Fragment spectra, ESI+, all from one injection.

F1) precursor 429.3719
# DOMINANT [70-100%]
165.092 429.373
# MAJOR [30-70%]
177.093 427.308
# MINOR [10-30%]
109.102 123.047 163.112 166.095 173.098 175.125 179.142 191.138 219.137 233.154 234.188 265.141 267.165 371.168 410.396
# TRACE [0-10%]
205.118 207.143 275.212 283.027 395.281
Tentative composition C29H49O2+. Observed at 9.7 min.

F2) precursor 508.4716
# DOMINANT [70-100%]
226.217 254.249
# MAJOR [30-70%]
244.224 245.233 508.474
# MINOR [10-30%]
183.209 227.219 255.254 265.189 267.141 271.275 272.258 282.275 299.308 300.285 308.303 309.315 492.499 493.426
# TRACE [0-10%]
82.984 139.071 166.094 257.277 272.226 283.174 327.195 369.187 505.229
Tentative composition C32H62NO3+. This scan alone may not settle the call. Observed at 9.8 min.
Assigned peaks: 508.474: C32H62NO3+ precursor; 309.315: C21H41O+ (loss of C11H21NO2); 272.258: C16H34NO2+; 254.249: C16H32NO+; 226.217: C14H28NO+

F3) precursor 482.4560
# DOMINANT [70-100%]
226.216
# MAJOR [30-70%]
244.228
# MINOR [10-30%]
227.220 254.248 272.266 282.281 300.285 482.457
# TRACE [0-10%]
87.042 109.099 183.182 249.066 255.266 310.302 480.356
C30H60NO3+; most likely C30H59NO3 as [M+H]+. No structure assigned. Likely class: Fatty Acyls. This scan alone may not settle the call. Observed at 9.7 min.
Assigned peaks: 482.457: C30H60NO3+ precursor; 282.281: C18H36NO+; 255.266: C17H35O+; 254.248: C16H32NO+; 244.228: C14H30NO2+; 226.216: C14H28NO+

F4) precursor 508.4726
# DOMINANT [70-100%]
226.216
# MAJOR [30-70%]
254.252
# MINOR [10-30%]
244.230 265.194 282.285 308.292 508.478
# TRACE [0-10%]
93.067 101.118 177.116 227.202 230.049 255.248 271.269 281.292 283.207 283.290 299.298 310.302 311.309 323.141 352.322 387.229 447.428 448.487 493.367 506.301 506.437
Likely the lipid Cer 32:2;O2 (C32H61NO3, [M+H]+). Observed at 9.7 min.
Assigned peaks: 352.322: C22H42NO2+ (loss of C10H20O); 308.292: C20H38NO+; 226.216: C14H28NO+

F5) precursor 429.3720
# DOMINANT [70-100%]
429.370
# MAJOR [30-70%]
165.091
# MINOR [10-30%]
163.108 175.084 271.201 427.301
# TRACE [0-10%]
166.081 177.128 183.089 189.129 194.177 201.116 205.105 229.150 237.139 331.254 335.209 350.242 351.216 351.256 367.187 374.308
Tentative composition C29H49O2+. Observed at 9.7 min.

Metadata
Organism: Homo sapiens
Instrument: maXis
Preparation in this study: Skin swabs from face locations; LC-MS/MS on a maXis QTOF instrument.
Time: day 14, 0 hours after use
Material: facial skin swab
Treatment: Colgate facial cleanser
Project: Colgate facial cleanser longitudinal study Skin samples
Tags: Facial cleanser, skin, temporal
MassIVE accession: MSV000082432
